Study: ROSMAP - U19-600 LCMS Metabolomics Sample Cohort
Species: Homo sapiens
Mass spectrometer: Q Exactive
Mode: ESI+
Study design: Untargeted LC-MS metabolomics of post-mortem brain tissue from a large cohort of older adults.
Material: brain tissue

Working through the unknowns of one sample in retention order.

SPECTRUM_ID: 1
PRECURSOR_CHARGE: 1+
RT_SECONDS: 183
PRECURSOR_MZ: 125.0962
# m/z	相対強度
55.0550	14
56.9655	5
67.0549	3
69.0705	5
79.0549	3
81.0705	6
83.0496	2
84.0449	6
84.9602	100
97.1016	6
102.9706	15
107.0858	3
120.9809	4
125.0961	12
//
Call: C8H13O+; most likely C8H12O as [M+H]+. No structure assigned. Some main peaks are unassigned, so the spectrum may be mixed.

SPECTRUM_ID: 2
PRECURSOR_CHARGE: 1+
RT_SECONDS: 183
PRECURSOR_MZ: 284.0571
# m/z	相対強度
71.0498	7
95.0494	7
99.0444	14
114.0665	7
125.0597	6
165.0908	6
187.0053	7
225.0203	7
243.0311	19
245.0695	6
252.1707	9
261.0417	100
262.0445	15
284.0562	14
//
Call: Ion formula probably C10H15NNaO5S+. This ion alone may not settle the call. Some main peaks are unassigned, so the spectrum may be mixed.

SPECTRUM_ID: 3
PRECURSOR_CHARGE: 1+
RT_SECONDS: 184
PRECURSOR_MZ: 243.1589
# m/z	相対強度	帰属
71.0498	41	C4H7O+
93.0703	29	C7H9+
95.0859	47	C7H11+
97.0652	25	C6H9O+
99.0808	25	C6H11O+
105.0701	25	C8H9+
119.0857	30	C9H11+
121.1013	27	C9H13+
133.1011	51	C10H13+
151.1115	58	C10H15O+
173.1325	42
183.1378	24	C11H19O2+
191.1428	58
209.1533	100
//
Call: C13H23O4+; most likely C13H22O4 as [M+H]+. No structure assigned.
